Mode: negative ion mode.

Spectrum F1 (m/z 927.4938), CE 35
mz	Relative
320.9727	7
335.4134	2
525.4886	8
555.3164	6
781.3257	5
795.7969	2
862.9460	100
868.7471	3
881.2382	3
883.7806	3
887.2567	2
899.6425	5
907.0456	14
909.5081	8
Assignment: Tentative composition C47H75O18-. This scan alone may not settle the call. Much of the strong signal is not assigned to this ion. Retention 92.4 min.

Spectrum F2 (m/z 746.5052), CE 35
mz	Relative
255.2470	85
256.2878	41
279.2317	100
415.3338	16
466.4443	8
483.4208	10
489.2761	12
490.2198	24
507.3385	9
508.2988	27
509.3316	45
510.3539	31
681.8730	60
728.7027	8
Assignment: Ion formula C40H74O10P-; adduct and structure open. What was isolated is the M+1 isotope of that ion. Retention 92.4 min.

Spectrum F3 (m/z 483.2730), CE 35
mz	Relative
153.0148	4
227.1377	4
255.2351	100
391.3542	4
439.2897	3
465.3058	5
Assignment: Tentative composition C22H44O9P-. Retention 92.5 min.

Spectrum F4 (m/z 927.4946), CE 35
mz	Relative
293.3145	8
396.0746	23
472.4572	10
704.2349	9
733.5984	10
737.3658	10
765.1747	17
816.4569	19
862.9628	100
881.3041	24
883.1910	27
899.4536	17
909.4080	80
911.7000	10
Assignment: Tentative composition C47H75O18-. This scan alone may not settle the call. Much of the strong signal is not assigned to this ion. Retention 92.5 min.

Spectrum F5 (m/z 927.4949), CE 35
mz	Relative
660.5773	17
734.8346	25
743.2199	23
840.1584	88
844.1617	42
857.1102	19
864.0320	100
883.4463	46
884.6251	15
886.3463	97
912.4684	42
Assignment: Tentative composition C47H75O18-. Much of the strong signal is not assigned to this ion. Retention 92.5 min.

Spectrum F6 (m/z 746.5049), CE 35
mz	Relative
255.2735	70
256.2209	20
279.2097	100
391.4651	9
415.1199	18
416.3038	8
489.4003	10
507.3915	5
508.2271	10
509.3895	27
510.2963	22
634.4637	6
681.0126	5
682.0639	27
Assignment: Tentative composition C40H74O10P-. What was isolated is the M+1 isotope of that ion. Retention 92.5 min.

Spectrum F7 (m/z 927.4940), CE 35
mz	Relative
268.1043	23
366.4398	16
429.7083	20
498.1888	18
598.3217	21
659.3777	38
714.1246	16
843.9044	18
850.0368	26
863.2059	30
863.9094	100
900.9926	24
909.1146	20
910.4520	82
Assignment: Tentative composition C47H75O18-. This scan alone may not settle the call. Much of the strong signal is not assigned to this ion. Retention 92.6 min.

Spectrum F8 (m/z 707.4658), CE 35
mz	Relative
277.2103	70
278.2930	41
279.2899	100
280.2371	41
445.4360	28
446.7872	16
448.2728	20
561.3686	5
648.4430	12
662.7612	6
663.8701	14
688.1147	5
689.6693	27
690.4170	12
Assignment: Tentative composition C40H68O8P-. This scan alone may not settle the call. Much of the strong signal is not assigned to this ion. Retention 92.6 min.

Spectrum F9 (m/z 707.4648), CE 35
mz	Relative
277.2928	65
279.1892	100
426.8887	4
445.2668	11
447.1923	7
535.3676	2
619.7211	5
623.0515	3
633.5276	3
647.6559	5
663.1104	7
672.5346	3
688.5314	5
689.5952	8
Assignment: Tentatively CCC=CCC=CCC=CCCCCCCCC(=O)OC(COC(=O)CCCCCCCC=CCC=CCCCCC)COP(=O)(O)OC or a related isomer (C40H69O8P, [M-H]-). This scan alone may not settle the call. Estimated probability 0.69. Retention 92.6 min.

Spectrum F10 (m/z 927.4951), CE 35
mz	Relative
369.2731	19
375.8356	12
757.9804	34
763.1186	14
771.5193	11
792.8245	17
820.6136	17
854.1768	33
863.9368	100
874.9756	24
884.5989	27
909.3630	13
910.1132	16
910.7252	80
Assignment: Tentative composition C47H75O18-. This scan alone may not settle the call. Much of the strong signal is not assigned to this ion. Retention 92.6 min.

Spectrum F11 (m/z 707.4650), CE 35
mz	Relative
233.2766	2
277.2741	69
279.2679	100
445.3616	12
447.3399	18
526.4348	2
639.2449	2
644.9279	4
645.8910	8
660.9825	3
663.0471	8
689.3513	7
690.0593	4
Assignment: Tentative composition C40H68O8P-. This scan alone may not settle the call. Retention 92.7 min.

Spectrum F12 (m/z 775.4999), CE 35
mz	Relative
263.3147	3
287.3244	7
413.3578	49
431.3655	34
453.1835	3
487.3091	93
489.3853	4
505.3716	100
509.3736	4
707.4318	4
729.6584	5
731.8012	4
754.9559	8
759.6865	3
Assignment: Tentative composition C44H71O11-. This scan alone may not settle the call. Retention 92.7 min.

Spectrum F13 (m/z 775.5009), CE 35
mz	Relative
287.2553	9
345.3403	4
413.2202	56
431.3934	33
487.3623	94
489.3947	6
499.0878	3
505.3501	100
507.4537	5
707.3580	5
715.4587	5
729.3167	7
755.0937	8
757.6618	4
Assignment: Tentative composition C44H71O11-. This scan alone may not settle the call. Retention 92.7 min.

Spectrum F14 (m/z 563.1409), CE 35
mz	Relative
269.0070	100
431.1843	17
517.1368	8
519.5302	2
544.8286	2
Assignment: Tentative composition C26H27O14-. This scan alone may not settle the call. The spectrum may be mixed. Retention 92.7 min.

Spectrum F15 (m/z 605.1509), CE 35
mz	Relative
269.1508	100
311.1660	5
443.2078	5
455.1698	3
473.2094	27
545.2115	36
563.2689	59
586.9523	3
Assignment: Tentative composition C28H29O15-. This scan alone may not settle the call. Much of the strong signal is not assigned to this ion. Retention 92.9 min.

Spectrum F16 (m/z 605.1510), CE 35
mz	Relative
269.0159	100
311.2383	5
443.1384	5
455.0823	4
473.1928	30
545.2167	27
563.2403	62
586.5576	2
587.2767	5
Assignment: Tentative composition C28H29O15-. Much of the strong signal is not assigned to this ion. Retention 92.9 min.

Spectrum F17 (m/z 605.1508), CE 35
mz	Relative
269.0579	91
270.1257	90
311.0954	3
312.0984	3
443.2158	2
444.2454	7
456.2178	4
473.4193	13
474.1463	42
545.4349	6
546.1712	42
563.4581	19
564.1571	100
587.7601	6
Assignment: Tentative composition C28H29O15-. This scan alone may not settle the call. Much of the strong signal is not assigned to this ion. Retention 93.0 min.

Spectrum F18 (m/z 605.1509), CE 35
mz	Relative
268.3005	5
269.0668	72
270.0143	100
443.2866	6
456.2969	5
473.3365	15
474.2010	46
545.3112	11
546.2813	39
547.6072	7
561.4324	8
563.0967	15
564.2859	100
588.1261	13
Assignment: Tentative composition C28H29O15-. Much of the strong signal is not assigned to this ion. Retention 93.0 min.

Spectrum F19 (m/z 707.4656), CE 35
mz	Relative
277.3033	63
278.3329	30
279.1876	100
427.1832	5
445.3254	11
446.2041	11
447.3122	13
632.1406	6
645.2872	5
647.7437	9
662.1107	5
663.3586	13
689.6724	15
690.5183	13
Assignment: Tentative composition C40H68O8P-. Much of the strong signal is not assigned to this ion. Retention 93.0 min.

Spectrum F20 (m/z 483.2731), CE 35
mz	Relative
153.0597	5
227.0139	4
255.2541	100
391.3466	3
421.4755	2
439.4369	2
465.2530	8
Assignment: Tentative composition C22H44O9P-. This scan alone may not settle the call. Much of the strong signal is not assigned to this ion. Retention 93.0 min.

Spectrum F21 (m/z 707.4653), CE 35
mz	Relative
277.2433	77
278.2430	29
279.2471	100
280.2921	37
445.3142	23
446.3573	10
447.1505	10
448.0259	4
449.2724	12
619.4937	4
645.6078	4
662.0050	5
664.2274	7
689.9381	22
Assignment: Tentative composition C40H68O8P-. Much of the strong signal is not assigned to this ion. Retention 93.1 min.

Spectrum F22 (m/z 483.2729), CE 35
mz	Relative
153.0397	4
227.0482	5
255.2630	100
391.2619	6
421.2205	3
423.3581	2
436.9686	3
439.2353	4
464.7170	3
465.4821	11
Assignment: Tentative composition C22H44O9P-. This scan alone may not settle the call. Much of the strong signal is not assigned to this ion. Retention 93.1 min.

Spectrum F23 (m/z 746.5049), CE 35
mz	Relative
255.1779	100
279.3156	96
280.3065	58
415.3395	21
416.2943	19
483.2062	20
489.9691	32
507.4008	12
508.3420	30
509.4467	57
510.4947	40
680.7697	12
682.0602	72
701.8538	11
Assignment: Tentative composition C40H74O10P-. What was isolated is the M+1 isotope of that ion. Retention 93.2 min.

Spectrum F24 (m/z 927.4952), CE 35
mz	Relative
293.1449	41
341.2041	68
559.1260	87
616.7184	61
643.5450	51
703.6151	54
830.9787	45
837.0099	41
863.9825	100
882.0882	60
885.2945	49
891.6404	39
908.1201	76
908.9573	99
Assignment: Tentative composition C47H75O18-. This scan alone may not settle the call. Much of the strong signal is not assigned to this ion. Retention 93.2 min.

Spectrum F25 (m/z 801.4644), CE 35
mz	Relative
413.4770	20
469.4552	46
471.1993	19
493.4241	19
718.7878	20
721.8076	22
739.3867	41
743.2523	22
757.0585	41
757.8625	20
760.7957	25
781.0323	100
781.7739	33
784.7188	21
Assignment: Tentative composition C41H69O15-. This scan alone may not settle the call. Much of the strong signal is not assigned to this ion. Retention 93.2 min.

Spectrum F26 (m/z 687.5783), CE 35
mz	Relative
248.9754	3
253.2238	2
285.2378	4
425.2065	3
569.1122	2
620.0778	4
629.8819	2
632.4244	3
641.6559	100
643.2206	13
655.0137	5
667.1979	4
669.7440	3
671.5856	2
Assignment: Tentative composition C40H79O8-. Much of the strong signal is not assigned to this ion. Retention 93.2 min.

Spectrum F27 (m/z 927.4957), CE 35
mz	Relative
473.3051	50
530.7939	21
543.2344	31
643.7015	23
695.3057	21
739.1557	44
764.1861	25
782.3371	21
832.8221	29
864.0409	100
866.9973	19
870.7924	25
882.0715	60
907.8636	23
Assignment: Tentative composition C47H75O18-. This scan alone may not settle the call. Much of the strong signal is not assigned to this ion. Retention 93.2 min.

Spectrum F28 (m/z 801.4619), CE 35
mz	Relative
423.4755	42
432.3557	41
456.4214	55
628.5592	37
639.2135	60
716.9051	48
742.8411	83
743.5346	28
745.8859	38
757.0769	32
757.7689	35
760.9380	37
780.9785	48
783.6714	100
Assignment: Tentative composition C41H69O15-. This scan alone may not settle the call. Much of the strong signal is not assigned to this ion. Retention 93.3 min.

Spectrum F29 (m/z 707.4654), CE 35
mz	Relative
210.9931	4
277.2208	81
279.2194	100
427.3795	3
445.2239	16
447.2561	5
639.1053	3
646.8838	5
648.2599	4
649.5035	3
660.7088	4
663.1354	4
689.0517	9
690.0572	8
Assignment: Tentative composition C40H68O8P-. Retention 93.3 min.

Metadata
Listed for the study as a whole: Petroselinum crispum, blank sample
Acquired on: LTQ-FT (Thermo Fisher Scientific)
Sample metadata: tissue: shoot; cultivar: Paramount; organism: Petroselinum crispum; treatment: greenhouse grown
Project: LC-MS analysis of parsley
Accession: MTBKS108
